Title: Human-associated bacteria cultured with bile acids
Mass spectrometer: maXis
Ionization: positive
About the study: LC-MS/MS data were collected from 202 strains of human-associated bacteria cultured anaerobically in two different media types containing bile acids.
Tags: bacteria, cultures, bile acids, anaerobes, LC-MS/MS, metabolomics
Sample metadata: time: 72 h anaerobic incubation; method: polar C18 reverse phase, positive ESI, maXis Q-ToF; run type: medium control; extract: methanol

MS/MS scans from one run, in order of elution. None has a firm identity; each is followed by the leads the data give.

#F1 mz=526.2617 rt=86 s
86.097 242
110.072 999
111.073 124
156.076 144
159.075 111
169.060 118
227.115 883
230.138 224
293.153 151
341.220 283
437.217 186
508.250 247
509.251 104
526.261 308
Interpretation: C22H36N7O8+; most likely C22H35N7O8 as [M+H]+. No structure assigned. Likely class: Polypeptides. This scan alone may not settle the call. (p = 0.89).
Possible structures for C22H35N7O8 [M+H]+ (probability): 0.11 CCC(C)C(NC(=O)CNC(=O)C(N)CCC(=O)O)C(=O)NC(Cc1cnc[nH]1)C(=O)NC(C)C(=O)O (in silico); 0.06 CC(C)CC(NC(=O)CNC(=O)C(N)CCC(=O)O)C(=O)NC(Cc1cnc[nH]1)C(=O)NC(C)C(=O)O; 0.83 other
Annotated peaks: 526.261: C22H36N7O8+ precursor; 508.250: C22H34N7O7+ (H2O lost); 230.138: C11H20NO4+; 169.060: C7H9N2O3+; 156.076: C6H10N3O2+; 110.072: C5H8N3+

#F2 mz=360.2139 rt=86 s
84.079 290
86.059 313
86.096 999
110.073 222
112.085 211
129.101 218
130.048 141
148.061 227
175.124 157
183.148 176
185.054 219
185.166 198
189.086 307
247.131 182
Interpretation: C16H30N3O6+; most likely C16H29N3O6 as [M+H]+. No structure assigned. (p = 0.76).
Possible structures for C16H29N3O6 [M+H]+ (probability): 0.19 Ile-Val-Glu, CCC(C)C(N)C(=O)NC(C(=O)NC(CCC(=O)O)C(=O)O)C(C)C; 0.15 Leu-Val-Glu, CC(C)CC(N)C(=O)NC(C(=O)NC(CCC(=O)O)C(=O)O)C(C)C; 0.08 Val-Ile-Glu, CCC(C)C(NC(=O)C(N)C(C)C)C(=O)NC(CCC(=O)O)C(=O)O; 0.07 N-(tert-butoxycarbonyl)-isoleucyl-glutamine, CCC(C)C(NC(=O)OC(C)(C)C)C(=O)NC(CCC(N)=O)C(=O)O; 0.51 other
Annotated peaks: 247.131: C13H17N3O2+•; 189.086: C7H13N2O4+; 183.148: C10H19N2O+; 148.061: C5H10NO4+; 86.096: C5H12N+

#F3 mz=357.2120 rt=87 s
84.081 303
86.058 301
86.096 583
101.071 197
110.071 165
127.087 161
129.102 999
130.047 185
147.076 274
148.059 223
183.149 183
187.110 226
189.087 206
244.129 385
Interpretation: [M+H]+ of C16H28N4O5; a weak lead is Ile-Pro-Gln, CCC(C)C(N)C(=O)N1CCCC1C(=O)NC(CCC(N)=O)C(=O)O or something close to it. This scan alone may not settle the call. (p = 0.51).
Possible structures for C16H28N4O5 [M+H]+ (probability): 0.31 Ile-Pro-Gln, CCC(C)C(N)C(=O)N1CCCC1C(=O)NC(CCC(N)=O)C(=O)O; 0.16 Leu-Pro-Gln, CC(C)CC(N)C(=O)N1CCCC1C(=O)NC(CCC(N)=O)C(=O)O; 0.53 other
Annotated peaks: 244.129: C10H18N3O4+; 189.087: C7H13N2O4+; 187.110: C11H13N3+•; 183.149: C10H19N2O+; 147.076: C5H11N2O3+; 129.102: C6H13N2O+; 127.087: C6H11N2O+; 110.071: C5H8N3+; 101.071: C4H9N2O+; 86.096: C5H12N+; 84.081: C5H10N+

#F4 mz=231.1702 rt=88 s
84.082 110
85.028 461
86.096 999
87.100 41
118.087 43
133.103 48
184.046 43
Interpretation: [M+H]+ of C11H22N2O3; a weak lead is ValylIsoleucine, CCC(C)C(NC(=O)C(N)C(C)C)C(=O)O or something close to it. Likely class: Carboxylic acids and derivatives. (p = 0.57).
Annotated peaks: 118.087: C5H12NO2+; 86.096: C5H12N+; 85.028: C4H5O2+

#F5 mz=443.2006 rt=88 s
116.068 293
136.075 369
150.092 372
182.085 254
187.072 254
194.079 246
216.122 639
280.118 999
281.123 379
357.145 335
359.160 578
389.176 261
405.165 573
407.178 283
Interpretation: Tentative composition C20H31N2O9+. This scan alone may not settle the call. (p = 0.69).
Annotated peaks: 359.160: C19H23N2O5+ (CH8O4 lost); 357.145: C19H21N2O5+ (CH10O4 lost); 280.118: C14H18NO5+; 216.122: C10H18NO4+; 187.072: C7H11N2O4+; 182.085: C12H10N2+•; 150.092: C9H12NO+; 136.075: C8H10NO+

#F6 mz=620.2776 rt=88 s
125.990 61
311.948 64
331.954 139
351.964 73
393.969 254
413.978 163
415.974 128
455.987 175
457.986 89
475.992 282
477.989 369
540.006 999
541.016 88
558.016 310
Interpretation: Ion formula C25H42N5O13+; adduct and structure open. This scan alone may not settle the call. Some main peaks are unassigned, so the spectrum may be mixed.

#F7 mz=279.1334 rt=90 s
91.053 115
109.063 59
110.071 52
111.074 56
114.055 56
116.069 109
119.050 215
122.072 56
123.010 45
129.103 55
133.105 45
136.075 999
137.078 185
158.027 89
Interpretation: C14H19N2O4+; most likely C14H18N2O4 as [M+H]+. No structure assigned. Likely class: Carboxylic acids and derivatives. This scan alone may not settle the call. (p = 0.90).
Annotated peaks: 136.075: C8H10NO+; 119.050: C8H7O+; 114.055: C5H8NO2+

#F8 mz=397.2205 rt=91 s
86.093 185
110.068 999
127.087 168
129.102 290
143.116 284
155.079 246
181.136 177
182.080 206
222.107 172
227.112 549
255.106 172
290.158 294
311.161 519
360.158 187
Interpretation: Tentative composition C17H29N6O5+. This scan alone may not settle the call. (p = 0.70).
Annotated peaks: 182.080: C7H10N4O2+•; 155.079: C5H9N5O+•; 129.102: C6H13N2O+; 127.087: C6H11N2O+

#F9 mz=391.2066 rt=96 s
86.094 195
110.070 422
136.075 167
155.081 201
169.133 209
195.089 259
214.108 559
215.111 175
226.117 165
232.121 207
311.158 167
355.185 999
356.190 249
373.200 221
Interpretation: Tentative composition C17H31N2O8+. This scan alone may not settle the call. (p = 0.73).
Annotated peaks: 355.185: C17H27N2O6+ (2 H2O lost); 214.108: C10H16NO4+; 195.089: C10H13NO3+•; 169.133: C9H17N2O+; 155.081: C7H11N2O2+; 136.075: C8H10NO+

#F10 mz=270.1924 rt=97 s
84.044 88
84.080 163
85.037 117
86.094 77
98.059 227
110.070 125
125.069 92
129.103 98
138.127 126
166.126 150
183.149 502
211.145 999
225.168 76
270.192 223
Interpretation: C12H24N5O2+; most likely C12H23N5O2 as [M+H]+. No structure assigned. Likely class: Carboxylic acids and derivatives. (p = 0.75).
Possible structures for C12H23N5O2 [M+H]+ (probability): 0.38 cyclo(L-Leu-Arg), CC(C)CC1NC(=O)C(CCCNC(=N)N)NC1=O; 0.06 CCC(C)C1NC(=O)C(CCCNC(=N)N)NC1=O (in silico); 0.56 other
Annotated peaks: 270.192: C12H24N5O2+ precursor; 211.145: C11H19N2O2+ (CH5N3 lost); 183.149: C10H19N2O+ (C2H5N3O lost); 138.127: C9H16N+; 129.103: C6H13N2O+; 84.044: C4H6NO+

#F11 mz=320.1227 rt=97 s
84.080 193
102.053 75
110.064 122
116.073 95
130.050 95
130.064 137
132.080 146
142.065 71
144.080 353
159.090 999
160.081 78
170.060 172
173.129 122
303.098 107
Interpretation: Tentative composition C15H18N3O5+.

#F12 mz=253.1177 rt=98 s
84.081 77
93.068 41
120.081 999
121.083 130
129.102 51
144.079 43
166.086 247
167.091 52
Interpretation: [M+H]+ of C12H16N2O4; a weak lead is Ser-phe, NC(CO)C(=O)NC(Cc1ccccc1)C(=O)O or something close to it. Likely class: Carboxylic acids and derivatives. (p = 0.65).
Possible structures for C12H16N2O4 [M+H]+ (probability): 0.65 Ser-phe, NC(CO)C(=O)NC(Cc1ccccc1)C(=O)O; 0.35 other
Annotated peaks: 166.086: C9H12NO2+ (C3H5NO2 lost); 129.102: C6H13N2O+; 120.081: C8H10N+; 84.081: C5H10N+

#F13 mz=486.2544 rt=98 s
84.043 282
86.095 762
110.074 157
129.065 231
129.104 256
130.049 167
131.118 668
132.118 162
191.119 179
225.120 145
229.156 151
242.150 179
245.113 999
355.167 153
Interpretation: Tentative composition C21H36N5O8+. This scan alone may not settle the call. (p = 0.70).
Annotated peaks: 355.167: C20H23N2O4+; 245.113: C10H17N2O5+; 242.150: C11H20N3O3+; 229.156: C14H19N3+•; 225.120: C6H17N4O5+; 131.118: C6H15N2O+

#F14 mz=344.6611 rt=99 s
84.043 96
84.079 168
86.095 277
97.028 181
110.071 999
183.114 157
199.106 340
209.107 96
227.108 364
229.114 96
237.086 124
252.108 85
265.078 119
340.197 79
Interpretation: By mass alone: 110.071 C5H8N3+. Commonly read as 110.071 (histidine immonium), though other structures fit.

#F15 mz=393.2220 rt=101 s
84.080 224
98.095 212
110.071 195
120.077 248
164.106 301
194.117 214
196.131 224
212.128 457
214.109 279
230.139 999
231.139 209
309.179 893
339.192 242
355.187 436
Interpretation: C17H33N2O8+; most likely C17H32N2O8 as [M+H]+. No structure assigned. (p = 0.87).
Annotated peaks: 339.192: C17H27N2O5+ (3 H2O lost); 230.139: C11H20NO4+; 214.109: C13H14N2O+•; 212.128: C11H18NO3+; 194.117: C11H16NO2+

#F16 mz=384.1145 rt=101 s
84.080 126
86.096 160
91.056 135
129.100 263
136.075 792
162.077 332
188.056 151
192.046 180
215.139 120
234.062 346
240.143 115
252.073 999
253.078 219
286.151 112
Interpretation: Likely S-N6-succinyladenosine, O=C(O)CC(Nc1ncnc2c1ncn2C1OC(CO)C(O)C1O)C(=O)O (C14H17N5O8, [M+H]+). Likely class: Purine nucleosides. (p = 0.79).
Possible structures for C14H17N5O8 [M+H]+ (probability): 0.79 S-N6-succinyladenosine, O=C(O)CC(Nc1ncnc2c1ncn2C1OC(CO)C(O)C1O)C(=O)O; 0.03 Nc1nc2c(c(=O)[nH]1)n(CC=CC(=O)O)c(=O)n2C1OC(CO)C(O)C1O; 0.18 other
Annotated peaks: 252.073: C9H10N5O4+ from *n1cnc2c(NC(CC(=O)O)C(=O)O)ncnc21; 162.077: C7H8N5+; 136.075: C8H10NO+; 86.096: C5H12N+; 84.080: C5H10N+

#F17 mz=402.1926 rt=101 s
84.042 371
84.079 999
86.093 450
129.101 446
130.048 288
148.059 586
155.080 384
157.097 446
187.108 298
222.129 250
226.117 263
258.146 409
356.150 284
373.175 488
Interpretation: Mass differences fit C2H6O to 356.150, C6H12O6 to 222.129.

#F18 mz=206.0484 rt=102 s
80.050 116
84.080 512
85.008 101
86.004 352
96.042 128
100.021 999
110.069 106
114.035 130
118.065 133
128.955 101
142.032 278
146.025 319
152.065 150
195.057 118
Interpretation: C7H12NO4S+; most likely C7H11NO4S as [M+H]+. No structure assigned.

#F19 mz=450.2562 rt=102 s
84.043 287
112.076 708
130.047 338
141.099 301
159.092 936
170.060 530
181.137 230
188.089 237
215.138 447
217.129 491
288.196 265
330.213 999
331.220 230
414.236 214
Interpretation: Mass differences fit 2 H2O to 414.236. By mass alone: 159.092 C10H11N2+, 112.076 C6H10NO+. Commonly read as 159.092 (tryptophan immonium), though other structures fit.

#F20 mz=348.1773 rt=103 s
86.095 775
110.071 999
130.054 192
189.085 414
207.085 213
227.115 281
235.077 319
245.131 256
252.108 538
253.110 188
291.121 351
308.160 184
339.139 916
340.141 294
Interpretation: Tentative composition C14H26N3O7+. This scan alone may not settle the call.

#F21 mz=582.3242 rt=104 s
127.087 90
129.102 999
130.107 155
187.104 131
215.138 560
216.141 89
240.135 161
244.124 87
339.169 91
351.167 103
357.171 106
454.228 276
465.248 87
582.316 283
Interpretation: C26H44N7O8+; most likely C26H43N7O8 as [M+H]+. No structure assigned. (p = 0.80).
Possible structures for C26H43N7O8 [M+H]+ (probability): 0.14 CC(C)C(NC(=O)C1CCCN1C(=O)C(CCCCN)NC(=O)C(CCC(N)=O)NC(=O)C1CCC(=O)N1)C(=O)O (in silico); 0.86 other
Annotated peaks: 454.228: C20H32N5O7+; 351.167: C16H23N4O5+; 240.135: C11H18N3O3+; 215.138: C10H19N2O3+; 129.102: C6H13N2O+; 127.087: C6H11N2O+

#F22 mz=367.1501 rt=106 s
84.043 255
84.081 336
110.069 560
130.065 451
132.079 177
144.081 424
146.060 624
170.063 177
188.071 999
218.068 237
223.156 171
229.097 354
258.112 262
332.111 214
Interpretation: [M+H]+ of C17H22N2O7; a weak lead is 1-beta-D-Glucopyranosyl-L-tryptophan, NC(Cc1cn(C2OC(CO)C(O)C(O)C2O)c2ccccc12)C(=O)O or something close to it. (p = 0.65).
Possible structures for C17H22N2O7 [M+H]+ (probability): 0.15 1-beta-D-Glucopyranosyl-L-tryptophan, NC(Cc1cn(C2OC(CO)C(O)C(O)C2O)c2ccccc12)C(=O)O; 0.05 Tryptophan 2-C-mannoside, NC(Cc1c(C2OC(CO)C(O)C(O)C2O)[nH]c2ccccc12)C(=O)O; 0.80 other
Annotated peaks: 332.111: C17H18NO6+ (H2O + NH3 lost); 258.112: C15H16NO3+; 229.097: C13H13N2O2+; 223.156: C13H21NO2+•; 218.068: C11H10N2O3+•; 188.071: C11H10NO2+; 146.060: C9H8NO+; 144.081: C10H10N+; 130.065: C9H8N+; 84.081: C5H10N+

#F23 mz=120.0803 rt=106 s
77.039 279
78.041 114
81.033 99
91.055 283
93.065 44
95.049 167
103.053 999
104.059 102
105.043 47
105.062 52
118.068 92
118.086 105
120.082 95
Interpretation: Ion formula C8H10N+; adduct and structure open. This scan alone may not settle the call.

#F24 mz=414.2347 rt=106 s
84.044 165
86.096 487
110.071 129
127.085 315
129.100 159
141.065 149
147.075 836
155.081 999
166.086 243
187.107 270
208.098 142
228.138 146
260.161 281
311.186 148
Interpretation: Tentative composition C18H32N5O6+. (p = 0.59).
Possible structures for C18H31N5O6 [M+H]+ (probability): 0.21 CC(C)CC(NC(=O)CNC(=O)C1CCCN1)C(=O)NC(CCC(N)=O)C(=O)O; 0.04 CC=C(NC(=O)C(C)N)C(=O)NC(C(=O)NC(CCC(=O)O)C(N)=O)C(C)CC (in silico); 0.75 other
Annotated peaks: 260.161: C11H22N3O4+; 228.138: C15H18NO+; 208.098: C11H14NO3+; 187.107: C8H15N2O3+; 166.086: C9H12NO2+; 155.081: C7H11N2O2+; 110.071: C5H8N3+; 86.096: C5H12N+; 84.044: C4H6NO+

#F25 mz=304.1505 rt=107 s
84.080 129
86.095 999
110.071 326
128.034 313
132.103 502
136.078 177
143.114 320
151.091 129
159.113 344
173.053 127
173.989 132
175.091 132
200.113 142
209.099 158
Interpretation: Ion formula C12H22N3O6+; adduct and structure open. This scan alone may not settle the call. (p = 0.91).
Possible structures for C12H21N3O6 [M+H]+ (probability): 0.10 Asp-Gly-Leu, CC(C)CC(NC(=O)CNC(=O)C(N)CC(=O)O)C(=O)O; 0.08 Asp-Gly-Ile, CCC(C)C(NC(=O)CNC(=O)C(N)CC(=O)O)C(=O)O; 0.04 Leu-Gly-Asp, CC(C)CC(N)C(=O)NCC(=O)NC(CC(=O)O)C(=O)O; 0.04 Gly-Asp-Leu, CC(C)CC(NC(=O)C(CC(=O)O)NC(=O)CN)C(=O)O; 0.03 CC(C)CC(NC(=O)C(N)CC(=O)NCC(=O)O)C(=O)O (in silico); 0.71 other
Annotated peaks: 159.113: C7H15N2O2+; 132.103: C6H14NO2+; 128.034: C5H6NO3+; 110.071: C5H8N3+; 86.095: C5H12N+

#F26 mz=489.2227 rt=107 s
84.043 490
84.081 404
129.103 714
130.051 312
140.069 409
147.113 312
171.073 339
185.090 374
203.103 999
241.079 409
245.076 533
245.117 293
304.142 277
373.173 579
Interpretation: By mass alone: 147.113 C6H15N2O2+, 130.051 C5H8NO3+, 84.081 C5H10N+. Commonly read as 84.081 (lysine or pipecolate immonium), though other structures fit.

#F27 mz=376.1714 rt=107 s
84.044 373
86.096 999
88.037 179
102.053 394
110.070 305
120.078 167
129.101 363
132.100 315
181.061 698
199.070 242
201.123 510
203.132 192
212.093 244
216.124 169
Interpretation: Tentative composition C15H26N3O8+. (p = 0.58).
Possible structures for C15H25N3O8 [M+H]+ (probability): 0.14 Glu-Asp-Leu, CC(C)CC(NC(=O)C(CC(=O)O)NC(=O)C(N)CCC(=O)O)C(=O)O; 0.09 Asp-Glu-Leu, CC(C)CC(NC(=O)C(CCC(=O)O)NC(=O)C(N)CC(=O)O)C(=O)O; 0.09 Glu-Asp-Ile, CCC(C)C(NC(=O)C(CC(=O)O)NC(=O)C(N)CCC(=O)O)C(=O)O; 0.08 Asp-Glu-Ile, CCC(C)C(NC(=O)C(CCC(=O)O)NC(=O)C(N)CC(=O)O)C(=O)O; 0.60 other
Annotated peaks: 216.124: C10H18NO4+; 212.093: C13H12N2O+•; 201.123: C9H17N2O3+; 181.061: C8H9N2O3+; 129.101: C6H13N2O+; 86.096: C5H12N+; 84.044: C4H6NO+

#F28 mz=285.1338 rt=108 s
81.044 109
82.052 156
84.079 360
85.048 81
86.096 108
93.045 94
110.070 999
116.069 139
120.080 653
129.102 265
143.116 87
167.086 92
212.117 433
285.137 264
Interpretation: [M+H]+ of C15H16N4O2; a weak lead is CYCLO(-HIS-PHE), O=C1NC(Cc2cnc[nH]2)C(=O)NC1Cc1ccccc1 or something close to it. Likely class: Carboxylic acids and derivatives. (p = 0.59).
Possible structures for C15H16N4O2 [M+H]+ (probability): 0.59 CYCLO(-HIS-PHE), O=C1NC(Cc2cnc[nH]2)C(=O)NC1Cc1ccccc1; 0.41 other
Annotated peaks: 285.137: C15H17N4O2+ precursor; 212.117: C13H14N3+ (C2H3NO2 lost); 167.086: C13H11+; 120.080: C8H10N+; 110.070: C5H8N3+; 93.045: C5H5N2+; 86.096: C5H12N+

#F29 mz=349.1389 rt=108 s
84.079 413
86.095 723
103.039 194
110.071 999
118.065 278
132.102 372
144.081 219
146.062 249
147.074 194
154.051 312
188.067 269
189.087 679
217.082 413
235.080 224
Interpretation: Ion formula C17H21N2O6+; adduct and structure open. This scan alone may not settle the call.
